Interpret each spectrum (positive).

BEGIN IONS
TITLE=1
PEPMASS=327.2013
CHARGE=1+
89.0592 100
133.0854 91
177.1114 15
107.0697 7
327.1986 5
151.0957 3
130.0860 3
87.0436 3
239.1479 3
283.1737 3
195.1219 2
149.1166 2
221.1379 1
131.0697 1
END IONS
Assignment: [M+H]+ of C14H30O8; probably heptaethylene glycol, OCCOCCOCCOCCOCCOCCOCCO or a near isomer. Confidence 0.81. Eluted at 3 s.
Peak assignments: m/z 89.0592 C4H9O2+ | m/z 107.0697 C4H11O3+ | m/z 133.0854 C6H13O3+ | m/z 177.1114 C8H17O4+ | m/z 327.1986 C14H31O8+ (precursor)
Candidates for C14H30O8 [M+H]+, with the chance of each: heptaethylene glycol, OCCOCCOCCOCCOCCOCCOCCO, p=43% | none of these, p=57%

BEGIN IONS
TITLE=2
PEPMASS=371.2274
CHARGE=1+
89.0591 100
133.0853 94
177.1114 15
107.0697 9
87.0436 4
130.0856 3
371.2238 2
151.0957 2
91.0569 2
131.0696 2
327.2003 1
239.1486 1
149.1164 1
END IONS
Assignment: [M+H]+ of C16H34O9; best candidate, uncertain: Octaethylene glycol, OCCOCCOCCOCCOCCOCCOCCOCCO. Confidence 0.57. Eluted at 3 s.
Peak assignments: m/z 89.0591 C4H9O2+ | m/z 107.0697 C4H11O3+ | m/z 133.0853 C6H13O3+ | m/z 177.1114 C8H17O4+ | m/z 371.2238 C16H35O9+ (precursor)
Candidates for C16H34O9 [M+H]+, with the chance of each: Octaethylene glycol, OCCOCCOCCOCCOCCOCCOCCOCCO, p=57% | none of these, p=43%

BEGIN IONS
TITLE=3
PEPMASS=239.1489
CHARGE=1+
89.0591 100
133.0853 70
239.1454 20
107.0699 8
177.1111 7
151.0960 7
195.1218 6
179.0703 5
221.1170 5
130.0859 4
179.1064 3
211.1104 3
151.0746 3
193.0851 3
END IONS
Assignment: [M+H]+ of C10H22O6; best candidate, uncertain: pentaethylene glycol, OCCOCCOCCOCCOCCO. Confidence 0.61. Eluted at 6 s.
Peak assignments: m/z 89.0591 C4H9O2+ | m/z 107.0699 C4H11O3+ | m/z 133.0853 C6H13O3+ | m/z 151.0960 C6H15O4+ (loss of C4H8O2) | m/z 177.1111 C8H17O4+ (loss of C2H6O2) | m/z 195.1218 C8H19O5+ (loss of C2H4O) | m/z 239.1454 C10H23O6+ (precursor)
Candidates for C10H22O6 [M+H]+, with the chance of each: pentaethylene glycol, OCCOCCOCCOCCOCCO, p=61% | none of these, p=39%

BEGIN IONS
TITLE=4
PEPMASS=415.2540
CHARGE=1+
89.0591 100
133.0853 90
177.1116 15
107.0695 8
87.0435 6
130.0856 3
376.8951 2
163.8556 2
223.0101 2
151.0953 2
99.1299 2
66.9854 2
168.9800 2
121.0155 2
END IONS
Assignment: [M+H]+ of C18H38O10; best candidate, uncertain: Nonaethylene glycol, OCCOCCOCCOCCOCCOCCOCCOCCOCCO. Confidence 0.59. Eluted at 20 s.
Peak assignments: m/z 87.0435 C4H7O2+ | m/z 89.0591 C4H9O2+ | m/z 107.0695 C4H11O3+ | m/z 133.0853 C6H13O3+ | m/z 177.1116 C8H17O4+
Candidates for C18H38O10 [M+H]+, with the chance of each: Nonaethylene glycol, OCCOCCOCCOCCOCCOCCOCCOCCOCCO, p=59% | none of these, p=41%

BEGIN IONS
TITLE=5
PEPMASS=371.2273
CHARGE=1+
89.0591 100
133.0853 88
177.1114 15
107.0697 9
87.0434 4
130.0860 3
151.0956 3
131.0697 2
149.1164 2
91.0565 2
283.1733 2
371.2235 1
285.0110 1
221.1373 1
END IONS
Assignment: [M+H]+ of C16H34O9; best candidate, uncertain: Octaethylene glycol, OCCOCCOCCOCCOCCOCCOCCOCCO. Confidence 0.57. Eluted at 29 s.
Peak assignments: m/z 87.0434 C4H7O2+ | m/z 89.0591 C4H9O2+ | m/z 107.0697 C4H11O3+ | m/z 133.0853 C6H13O3+ | m/z 177.1114 C8H17O4+ | m/z 371.2235 C16H35O9+ (precursor)
Candidates for C16H34O9 [M+H]+, with the chance of each: Octaethylene glycol, OCCOCCOCCOCCOCCOCCOCCOCCO, p=57% | none of these, p=43%

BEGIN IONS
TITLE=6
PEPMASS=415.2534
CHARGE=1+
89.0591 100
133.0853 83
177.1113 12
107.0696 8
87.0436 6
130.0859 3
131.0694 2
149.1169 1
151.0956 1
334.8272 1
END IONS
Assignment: [M+H]+ of C18H38O10; best candidate, uncertain: Nonaethylene glycol, OCCOCCOCCOCCOCCOCCOCCOCCOCCO. Confidence 0.59. Eluted at 45 s.
Peak assignments: m/z 87.0436 C4H7O2+ | m/z 89.0591 C4H9O2+ | m/z 107.0696 C4H11O3+ | m/z 133.0853 C6H13O3+ | m/z 177.1113 C8H17O4+
Candidates for C18H38O10 [M+H]+, with the chance of each: Nonaethylene glycol, OCCOCCOCCOCCOCCOCCOCCOCCOCCO, p=59% | none of these, p=41%

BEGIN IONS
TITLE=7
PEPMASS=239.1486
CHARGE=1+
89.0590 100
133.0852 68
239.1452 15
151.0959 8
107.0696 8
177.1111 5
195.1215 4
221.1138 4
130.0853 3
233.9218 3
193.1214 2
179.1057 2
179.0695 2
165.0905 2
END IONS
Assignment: [M+H]+ of C10H22O6; best candidate, uncertain: pentaethylene glycol, OCCOCCOCCOCCOCCO. Confidence 0.61. Eluted at 47 s.
Peak assignments: m/z 89.0590 C4H9O2+ | m/z 107.0696 C4H11O3+ | m/z 133.0852 C6H13O3+ | m/z 151.0959 C6H15O4+ (loss of C4H8O2) | m/z 177.1111 C8H17O4+ (loss of C2H6O2) | m/z 195.1215 C8H19O5+ (loss of C2H4O) | m/z 239.1452 C10H23O6+ (precursor)
Candidates for C10H22O6 [M+H]+, with the chance of each: pentaethylene glycol, OCCOCCOCCOCCOCCO, p=61% | none of these, p=39%

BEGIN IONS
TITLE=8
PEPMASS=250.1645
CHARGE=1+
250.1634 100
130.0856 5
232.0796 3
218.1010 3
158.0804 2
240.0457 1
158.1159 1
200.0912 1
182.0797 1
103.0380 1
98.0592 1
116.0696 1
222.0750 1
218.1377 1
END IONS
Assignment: Ion formula probably C11H24NO5+. Another ion of the same compound would help confirm this. Eluted at 51 s.

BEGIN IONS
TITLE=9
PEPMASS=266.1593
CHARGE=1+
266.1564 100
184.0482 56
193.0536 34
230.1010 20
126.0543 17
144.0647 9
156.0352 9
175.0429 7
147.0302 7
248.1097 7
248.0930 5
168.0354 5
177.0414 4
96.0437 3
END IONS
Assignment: Unassigned. Eluted at 51 s.

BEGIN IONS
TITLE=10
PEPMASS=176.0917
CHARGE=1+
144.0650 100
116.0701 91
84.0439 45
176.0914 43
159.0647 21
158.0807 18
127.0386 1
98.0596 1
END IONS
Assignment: [M+H]+ of C7H13NO4; best candidate, uncertain: dimethyl 2-aminopentanedioate, COC(=O)CCC(N)C(=O)OC. Confidence 0.70. Eluted at 55 s.
Peak assignments: m/z 84.0439 C4H6NO+ (loss of C3H8O3) | m/z 116.0701 C5H10NO2+ (loss of C2H4O2) | m/z 144.0650 C6H10NO3+ (loss of CH4O) | m/z 158.0807 C7H12NO3+ (loss of H2O) | m/z 159.0647 C7H11O4+ (loss of NH3) | m/z 176.0914 C7H14NO4+ (precursor)
Candidates for C7H13NO4 [M+H]+, with the chance of each: dimethyl 2-aminopentanedioate, COC(=O)CCC(N)C(=O)OC, p=70% | none of these, p=30%

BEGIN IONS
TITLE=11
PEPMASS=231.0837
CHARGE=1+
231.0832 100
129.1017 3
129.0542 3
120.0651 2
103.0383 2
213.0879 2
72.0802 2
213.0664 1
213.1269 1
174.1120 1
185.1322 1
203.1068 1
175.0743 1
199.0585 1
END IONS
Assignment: Small ions: 120.0651 C4H10NO3+, 103.0383 C4H7O3+, 72.0802 C4H10N+. Eluted at 58 s.

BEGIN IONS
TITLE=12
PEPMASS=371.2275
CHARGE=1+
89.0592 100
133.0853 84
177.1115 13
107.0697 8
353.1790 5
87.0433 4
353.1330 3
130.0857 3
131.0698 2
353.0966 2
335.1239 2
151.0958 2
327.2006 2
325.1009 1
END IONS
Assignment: [M+H]+ of C16H34O9; best candidate, uncertain: Octaethylene glycol, OCCOCCOCCOCCOCCOCCOCCOCCO. Confidence 0.57. Eluted at 59 s.
Peak assignments: m/z 87.0433 C4H7O2+ | m/z 89.0592 C4H9O2+ | m/z 107.0697 C4H11O3+ | m/z 133.0853 C6H13O3+ | m/z 177.1115 C8H17O4+
Candidates for C16H34O9 [M+H]+, with the chance of each: Octaethylene glycol, OCCOCCOCCOCCOCCOCCOCCOCCO, p=57% | none of these, p=43%

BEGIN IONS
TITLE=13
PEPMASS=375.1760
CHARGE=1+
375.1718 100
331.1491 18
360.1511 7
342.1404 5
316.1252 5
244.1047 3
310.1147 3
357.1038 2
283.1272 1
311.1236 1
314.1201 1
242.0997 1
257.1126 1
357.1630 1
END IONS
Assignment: Formula candidates: C16H27N2O8+, score 0.81. The first would be C16H26N2O8 as [M+H]+. Assuming C16H27N2O8+: peaks explained: 357.1630 C16H25N2O7+, 331.1491 C14H23N2O7+, 283.1272 C13H19N2O5+, 257.1126 C11H17N2O5+. Eluted at 72 s.

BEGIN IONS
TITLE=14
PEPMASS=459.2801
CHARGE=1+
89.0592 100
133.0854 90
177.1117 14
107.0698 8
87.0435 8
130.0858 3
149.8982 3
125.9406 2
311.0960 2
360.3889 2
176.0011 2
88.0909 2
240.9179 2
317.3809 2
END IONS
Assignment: Likely decaethylene glycol, OCCOCCOCCOCCOCCOCCOCCOCCOCCOCCO (C20H42O11, [M+H]+). Class: Organooxygen compounds. Confidence 0.71. Eluted at 77 s.
Peak assignments: m/z 87.0435 C4H7O2+ | m/z 89.0592 C4H9O2+ | m/z 107.0698 C4H11O3+ | m/z 133.0854 C6H13O3+ | m/z 177.1117 C8H17O4+
Candidates for C20H42O11 [M+H]+, with the chance of each: decaethylene glycol, OCCOCCOCCOCCOCCOCCOCCOCCOCCOCCO, p=71% | none of these, p=29%

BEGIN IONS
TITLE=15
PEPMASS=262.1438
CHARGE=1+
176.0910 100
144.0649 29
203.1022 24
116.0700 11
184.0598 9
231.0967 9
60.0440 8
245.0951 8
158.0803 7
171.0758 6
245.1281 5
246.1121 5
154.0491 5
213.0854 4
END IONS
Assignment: The ion is C15H20NO3+. A better scan would help confirm this. Some main peaks are unassigned, so the spectrum may be mixed. Eluted at 79 s.

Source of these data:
Source given for the study: environmental samples
Instrument: LTQ Orbitrap Elite
Material: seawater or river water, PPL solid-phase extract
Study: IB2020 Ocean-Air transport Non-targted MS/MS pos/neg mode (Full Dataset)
